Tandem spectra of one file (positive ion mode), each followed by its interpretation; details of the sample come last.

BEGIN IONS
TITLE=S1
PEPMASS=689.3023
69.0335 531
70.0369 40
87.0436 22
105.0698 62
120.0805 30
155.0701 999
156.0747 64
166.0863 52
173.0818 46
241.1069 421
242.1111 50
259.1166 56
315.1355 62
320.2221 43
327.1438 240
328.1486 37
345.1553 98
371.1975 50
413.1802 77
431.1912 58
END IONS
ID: [M+H]+ of C32H48O16; best candidate, uncertain: CC1CC(=O)OC(C)CC(=O)OC(C)CC(=O)OC(C)CC(=O)OC(C)CC(=O)OC(C)CC(=O)OC(C)CC(=O)OC(C)CC(=O)O1. (p = 0.64). Elutes at 678 s.
Ranked candidates for C32H48O16 [M+H]+: CC1CC(=O)OC(C)CC(=O)OC(C)CC(=O)OC(C)CC(=O)OC(C)CC(=O)OC(C)CC(=O)OC(C)CC(=O)OC(C)CC(=O)O1 64%; none of these 36%
Peak assignments: 431.1912 = C20H31O10+; 413.1802 = C20H29O9+; 345.1553 = C16H25O8+; 327.1438 = C16H23O7+; 259.1166 = C12H19O6+; 241.1069 = C12H17O5+; 155.0701 = C8H11O3+; 105.0698 = C8H9+; 69.0335 = C4H5O+

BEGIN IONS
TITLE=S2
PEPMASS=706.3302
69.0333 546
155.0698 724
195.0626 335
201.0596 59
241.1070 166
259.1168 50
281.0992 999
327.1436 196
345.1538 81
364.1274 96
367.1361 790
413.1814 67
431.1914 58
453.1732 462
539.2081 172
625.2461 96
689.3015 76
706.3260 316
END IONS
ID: Formula candidates: C36H49N3NaO10+, score 0.69. Top candidate: [M+Na]+ of C36H49N3O10. Assuming C36H49N3NaO10+: fragment formulas: 689.3015 C36H46N2NaO10+, 453.1732 C20H30NaO10+, 431.1914 C20H31O10+, 413.1814 C20H29O9+, 367.1361 C16H24NaO8+, 364.1274 C18H19N3NaO4+, 345.1538 C16H25O8+, 327.1436 C16H23O7+, 281.0992 C12H18NaO6+, 259.1168 C12H19O6+, 241.1070 C12H17O5+, 201.0596 C5H13O8+, 195.0626 C8H12NaO4+, 155.0698 C8H11O3+, 69.0333 C4H5O+. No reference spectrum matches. Elutes at 681 s.

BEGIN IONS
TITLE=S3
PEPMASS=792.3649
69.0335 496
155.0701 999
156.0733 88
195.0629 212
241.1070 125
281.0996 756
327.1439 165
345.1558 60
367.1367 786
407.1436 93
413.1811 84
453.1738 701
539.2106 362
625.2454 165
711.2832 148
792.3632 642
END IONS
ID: Ion C36H58NO18+, likely [M+NH4]+ of C36H54O18; structure open. Class: Carboxylic acids and derivatives. Another ion of the same compound would help confirm this. (p = 0.83). Elutes at 712 s.
Peak assignments: 792.3632 = C36H58NO18+ (precursor); 711.2832 = C34H47O16+ (loss of C2H11NO2); 539.2106 = C26H35O12+; 453.1738 = C22H29O10+; 413.1811 = C20H29O9+; 407.1436 = C31H19O+; 327.1439 = C16H23O7+; 241.1070 = C12H17O5+; 155.0701 = C8H11O3+; 69.0335 = C4H5O+

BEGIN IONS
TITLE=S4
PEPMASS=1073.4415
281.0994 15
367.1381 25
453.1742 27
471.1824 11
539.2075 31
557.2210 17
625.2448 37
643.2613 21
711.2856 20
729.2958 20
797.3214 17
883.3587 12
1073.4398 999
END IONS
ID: Ion C48H74NaO25+, likely [M+Na]+ of C48H74O25; structure open. (p = 0.84). Elutes at 715 s.
Ranked candidates for C48H74O25 [M+Na]+: CC(O)CC(=O)OC(C)CC(=O)OC(C)CC(=O)OC(C)CC(=O)OC(C)CC(=O)OC(C)CC(=O)OC(C)CC(=O)OC(C)CC(=O)OC(C)CC(=O)OC(C)CC(=O)OC(C)CC(=O)OC(C)CC(=O)O (in silico) 15%; none of these 85%
Peak assignments: 1073.4398 = C48H74NaO25+ (precursor); 711.2856 = C34H47O16+; 643.2613 = C30H43O15+; 625.2448 = C28H42NaO14+; 471.1824 = C20H32NaO11+; 367.1381 = C18H23O8+; 281.0994 = C12H18NaO6+

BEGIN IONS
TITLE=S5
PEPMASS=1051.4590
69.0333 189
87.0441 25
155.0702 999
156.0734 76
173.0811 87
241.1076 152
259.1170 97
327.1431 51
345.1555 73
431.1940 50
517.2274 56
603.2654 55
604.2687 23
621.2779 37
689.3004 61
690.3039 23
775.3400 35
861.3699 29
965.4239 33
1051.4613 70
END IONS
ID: Ion C48H75O25+, likely [M+H]+ of C48H74O25; structure open. (p = 0.80). Elutes at 716 s.
Ranked candidates for C48H74O25 [M+H]+: CC(O)CC(=O)OC(C)CC(=O)OC(C)CC(=O)OC(C)CC(=O)OC(C)CC(=O)OC(C)CC(=O)OC(C)CC(=O)OC(C)CC(=O)OC(C)CC(=O)OC(C)CC(=O)OC(C)CC(=O)OC(C)CC(=O)O (in silico) 17%; none of these 83%
Peak assignments: 1051.4613 = C48H75O25+ (precursor); 689.3004 = C32H49O16+; 603.2654 = C28H43O14+; 517.2274 = C24H37O12+; 327.1431 = C16H23O7+; 259.1170 = C12H19O6+; 241.1076 = C12H17O5+; 173.0811 = C8H13O4+; 155.0702 = C8H11O3+; 69.0333 = C4H5O+

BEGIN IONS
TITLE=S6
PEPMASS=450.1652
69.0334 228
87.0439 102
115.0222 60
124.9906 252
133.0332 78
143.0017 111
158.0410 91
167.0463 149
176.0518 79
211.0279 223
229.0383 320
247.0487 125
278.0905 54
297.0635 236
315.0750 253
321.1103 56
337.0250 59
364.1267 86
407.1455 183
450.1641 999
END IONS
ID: Fragments with one fitting formula: 87.0439 C4H7O2+, 69.0334 C4H5O+. No confident formula. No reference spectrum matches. Elutes at 739 s.

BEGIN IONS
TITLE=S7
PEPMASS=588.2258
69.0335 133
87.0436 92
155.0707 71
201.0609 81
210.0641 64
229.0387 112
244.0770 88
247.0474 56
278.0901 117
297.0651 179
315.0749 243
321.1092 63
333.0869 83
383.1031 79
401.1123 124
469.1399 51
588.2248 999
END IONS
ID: Fragments with one fitting formula: 155.0707 C8H11O3+, 87.0436 C4H7O2+, 69.0335 C4H5O+. No confident formula. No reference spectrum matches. Elutes at 740 s.

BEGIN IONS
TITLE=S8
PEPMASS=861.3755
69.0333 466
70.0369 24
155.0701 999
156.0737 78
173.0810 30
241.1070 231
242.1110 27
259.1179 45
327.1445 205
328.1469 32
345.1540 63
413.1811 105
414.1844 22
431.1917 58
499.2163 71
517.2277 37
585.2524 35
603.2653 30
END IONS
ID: Tentative composition C40H61O20+. (p = 0.60). Elutes at 741 s.
Ranked candidates: CC(O)CC(=O)OC(C)CC(=O)OC(C)CC(=O)OC(C)CC(=O)OC(C)CC(=O)OC(C)CC(=O)OC(C)CC(=O)OC(C)CC(=O)OC(C)CC(=O)OC(C)CC(=O)O as [M+H-H2O]+ 10%; CC1CC(=O)OC(C)CC(=O)OC(C)CC(=O)OC(C)CC(=O)OC(C)CC(=O)OC(C)CC(=O)OC(C)CC(=O)OC(C)CC(=O)OC(C)CC(=O)OC(C)CC(=O)O1 as [M+H]+ (in silico) 9%; none of these 81%
Peak assignments: 499.2163 = C24H35O11+; 431.1917 = C20H31O10+; 413.1811 = C20H29O9+; 345.1540 = C16H25O8+; 327.1445 = C16H23O7+; 259.1179 = C12H19O6+; 241.1070 = C12H17O5+; 155.0701 = C8H11O3+; 69.0333 = C4H5O+

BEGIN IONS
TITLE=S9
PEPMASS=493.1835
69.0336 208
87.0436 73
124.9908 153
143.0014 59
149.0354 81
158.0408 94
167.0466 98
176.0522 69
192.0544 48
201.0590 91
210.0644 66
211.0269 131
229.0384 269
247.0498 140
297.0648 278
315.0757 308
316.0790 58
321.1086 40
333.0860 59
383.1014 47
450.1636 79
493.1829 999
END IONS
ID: Fragments with one fitting formula: 87.0436 C4H7O2+, 69.0336 C4H5O+. No confident formula. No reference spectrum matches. Elutes at 768 s.

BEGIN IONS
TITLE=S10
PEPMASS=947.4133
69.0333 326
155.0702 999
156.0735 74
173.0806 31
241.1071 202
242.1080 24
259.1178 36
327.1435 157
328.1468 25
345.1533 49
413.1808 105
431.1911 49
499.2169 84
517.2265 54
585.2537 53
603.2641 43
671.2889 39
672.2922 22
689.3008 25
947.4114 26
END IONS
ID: Ion C44H67O22+, likely [M+H]+ of C44H66O22; structure open. Another ion of the same compound would help confirm this. (p = 0.78). Elutes at 769 s.
Peak assignments: 947.4114 = C44H67O22+ (precursor); 603.2641 = C28H43O14+; 585.2537 = C28H41O13+; 517.2265 = C24H37O12+; 499.2169 = C24H35O11+; 431.1911 = C20H31O10+; 413.1808 = C20H29O9+; 345.1533 = C16H25O8+; 327.1435 = C16H23O7+; 241.1071 = C12H17O5+; 155.0702 = C8H11O3+; 69.0333 = C4H5O+

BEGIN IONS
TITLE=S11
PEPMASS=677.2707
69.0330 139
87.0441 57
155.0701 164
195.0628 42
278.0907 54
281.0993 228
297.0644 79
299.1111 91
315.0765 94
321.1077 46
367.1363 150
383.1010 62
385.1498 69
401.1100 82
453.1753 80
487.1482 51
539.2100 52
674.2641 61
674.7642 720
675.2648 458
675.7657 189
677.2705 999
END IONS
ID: Fragments with one fitting formula: 155.0701 C8H11O3+, 87.0441 C4H7O2+, 69.0330 C4H5O+. No confident formula. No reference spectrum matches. Elutes at 784 s.

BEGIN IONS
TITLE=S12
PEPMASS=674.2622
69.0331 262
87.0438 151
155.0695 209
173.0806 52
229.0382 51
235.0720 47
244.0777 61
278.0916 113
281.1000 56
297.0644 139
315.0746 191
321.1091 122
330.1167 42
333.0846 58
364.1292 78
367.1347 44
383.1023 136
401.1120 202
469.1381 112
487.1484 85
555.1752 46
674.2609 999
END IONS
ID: Fragments with one fitting formula: 173.0806 C8H13O4+, 87.0438 C4H7O2+, 69.0331 C4H5O+. No confident formula. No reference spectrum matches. Elutes at 785 s.

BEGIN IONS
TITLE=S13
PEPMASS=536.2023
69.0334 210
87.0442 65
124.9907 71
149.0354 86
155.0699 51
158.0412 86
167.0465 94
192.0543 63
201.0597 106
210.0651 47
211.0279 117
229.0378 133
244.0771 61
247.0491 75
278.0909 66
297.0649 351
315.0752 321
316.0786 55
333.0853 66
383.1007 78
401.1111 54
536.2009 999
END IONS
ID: Fragments with one fitting formula: 155.0699 C8H11O3+, 87.0442 C4H7O2+, 69.0334 C4H5O+. No confident formula. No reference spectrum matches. Elutes at 792 s.

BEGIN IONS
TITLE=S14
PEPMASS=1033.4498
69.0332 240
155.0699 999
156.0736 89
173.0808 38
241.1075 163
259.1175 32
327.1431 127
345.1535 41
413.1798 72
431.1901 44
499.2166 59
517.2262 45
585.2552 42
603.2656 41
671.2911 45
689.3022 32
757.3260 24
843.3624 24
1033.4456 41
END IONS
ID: Ion C48H73O24+, likely [M+H]+ of C48H72O24; structure open. Class: Carboxylic acids and derivatives. (p = 0.84). Elutes at 792 s.
Ranked candidates for C48H72O24 [M+H]+: CC1CC(=O)OC(C)CC(=O)OC(C)CC(=O)OC(C)CC(=O)OC(C)CC(=O)OC(C)CC(=O)OC(C)CC(=O)OC(C)CC(=O)OC(C)CC(=O)OC(C)CC(=O)OC(C)CC(=O)OC(C)CC(=O)O1 (in silico) 12%; none of these 88%
Peak assignments: 1033.4456 = C48H73O24+ (precursor); 671.2911 = C32H47O15+; 603.2656 = C28H43O14+; 585.2552 = C28H41O13+; 517.2262 = C24H37O12+; 499.2166 = C24H35O11+; 431.1901 = C20H31O10+; 413.1798 = C20H29O9+; 345.1535 = C16H25O8+; 327.1431 = C16H23O7+; 241.1075 = C12H17O5+; 155.0699 = C8H11O3+; 69.0332 = C4H5O+

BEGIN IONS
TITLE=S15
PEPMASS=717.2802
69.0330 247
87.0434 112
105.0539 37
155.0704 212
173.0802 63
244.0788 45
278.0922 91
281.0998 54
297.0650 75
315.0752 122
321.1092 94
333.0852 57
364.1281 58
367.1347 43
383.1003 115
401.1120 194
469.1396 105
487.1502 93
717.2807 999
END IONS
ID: Fragments with one fitting formula: 155.0704 C8H11O3+, 69.0330 C4H5O+. No confident formula. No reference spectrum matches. Elutes at 804 s.

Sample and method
Instrument: impact
This injection: run type: blank
Title: Burkholderia trimethoprim LB
